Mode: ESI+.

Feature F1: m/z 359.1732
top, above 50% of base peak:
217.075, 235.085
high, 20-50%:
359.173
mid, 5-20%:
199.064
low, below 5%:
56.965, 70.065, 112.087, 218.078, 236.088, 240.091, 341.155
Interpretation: Reads as metal adduct ion. Elutes at 2.3 min.

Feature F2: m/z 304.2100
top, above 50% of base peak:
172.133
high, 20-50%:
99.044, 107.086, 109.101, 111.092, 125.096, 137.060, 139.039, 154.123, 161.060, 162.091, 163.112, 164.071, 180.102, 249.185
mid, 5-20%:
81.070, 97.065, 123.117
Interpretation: A weak lead: CAR 8:0;O, C15H29NO5, [M+H]+. This scan alone may not settle the call. Elutes at 2.4 min.
Fragment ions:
81.070 C6H9+
97.065 C6H9O+
99.044 C5H7O2+
107.086 C8H11+
109.101 C8H13+
123.117 C9H15+
137.060 C8H9O2+
139.039 C7H7O3+
154.123 C9H16NO+
161.060 C10H9O2+
162.091 C10H12NO+
163.112 C11H15O+
164.071 C9H10NO2+
172.133 C9H18NO2+

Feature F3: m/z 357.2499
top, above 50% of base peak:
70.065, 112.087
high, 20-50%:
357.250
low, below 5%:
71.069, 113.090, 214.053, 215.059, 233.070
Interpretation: Tentative formulas, best first: C17H33N4O4+, score 0.42. Fragments with one fitting formula: 70.065 C4H8N+. Often a marker: 70.065 (proline immonium); isomers are possible. Elutes at 2.4 min.

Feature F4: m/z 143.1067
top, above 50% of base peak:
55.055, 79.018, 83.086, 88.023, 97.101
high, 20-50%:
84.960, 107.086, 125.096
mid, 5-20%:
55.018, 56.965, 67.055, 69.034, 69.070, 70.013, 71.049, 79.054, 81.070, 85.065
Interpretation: Likely formula C8H14O2 ([M+H]+, ion C8H15O2+). Elutes at 2.4 min.
Fragment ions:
55.018 C3H3O+ (loss of C5H12O)
55.055 C4H7+ (loss of C4H8O2)
67.055 C5H7+ (loss of C3H8O2)
69.034 C4H5O+ (loss of C4H10O)
69.070 C5H9+ (loss of C3H6O2)
71.049 C4H7O+ (loss of C4H8O)
79.054 C6H7+ (loss of C2H8O2)
81.070 C6H9+ (loss of C2H6O2)
83.086 C6H11+ (loss of C2H4O2)
85.065 C5H9O+ (loss of C3H6O)
97.101 C7H13+ (loss of CH2O2)
107.086 C8H11+ (loss of 2 H2O)

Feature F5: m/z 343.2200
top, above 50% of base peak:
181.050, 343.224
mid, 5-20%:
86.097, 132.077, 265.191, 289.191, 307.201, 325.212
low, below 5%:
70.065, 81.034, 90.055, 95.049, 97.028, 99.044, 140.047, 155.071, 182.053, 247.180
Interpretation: Fragments with one fitting formula: 86.097 C5H12N+, 70.065 C4H8N+. Elutes at 2.4 min.

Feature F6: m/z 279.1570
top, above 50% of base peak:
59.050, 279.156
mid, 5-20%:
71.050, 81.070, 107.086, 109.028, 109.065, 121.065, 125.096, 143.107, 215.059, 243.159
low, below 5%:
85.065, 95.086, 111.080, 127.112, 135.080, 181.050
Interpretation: Likely formula C14H24O4 ([M+Na]+, ion C14H24NaO4+). Elutes at 2.4 min.
Fragment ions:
59.050 C3H7O+
71.050 C4H7O+
81.070 C6H9+
85.065 C5H9O+
95.086 C7H11+
107.086 C8H11+
109.028 C6H5O2+
109.065 C7H9O+
111.080 C7H11O+
121.065 C8H9O+
127.112 C8H15O+
135.080 C9H11O+
143.107 C8H15O2+
243.159 C13H23O4+ (loss of CHNa)
279.156 precursor

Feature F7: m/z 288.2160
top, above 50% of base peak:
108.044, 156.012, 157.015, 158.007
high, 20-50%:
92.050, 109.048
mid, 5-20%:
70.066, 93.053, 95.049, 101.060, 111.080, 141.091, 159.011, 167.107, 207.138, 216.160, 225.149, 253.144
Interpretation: Ion formula probably C15H30NO4+. This ion alone may not settle the call. Elutes at 2.4 min.

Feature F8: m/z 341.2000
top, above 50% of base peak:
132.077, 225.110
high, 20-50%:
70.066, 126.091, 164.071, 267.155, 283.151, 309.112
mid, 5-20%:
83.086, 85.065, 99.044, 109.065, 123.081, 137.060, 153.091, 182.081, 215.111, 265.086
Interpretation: Fragments with one fitting formula: 83.086 C6H11+, 70.066 C4H8N+. Often a marker: 70.066 (proline immonium); isomers are possible. Elutes at 2.4 min.

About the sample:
Organism or sample type: Homo sapiens
MS platform: Q Exactive
Extract: ethanol-water (9:1)
Clinical group: healthy
Material: feces
Method: C18 positive ESI, Q Exactive
Study: Amerindians UrbanizationGradient
Tags: feces, urine, skin, urban
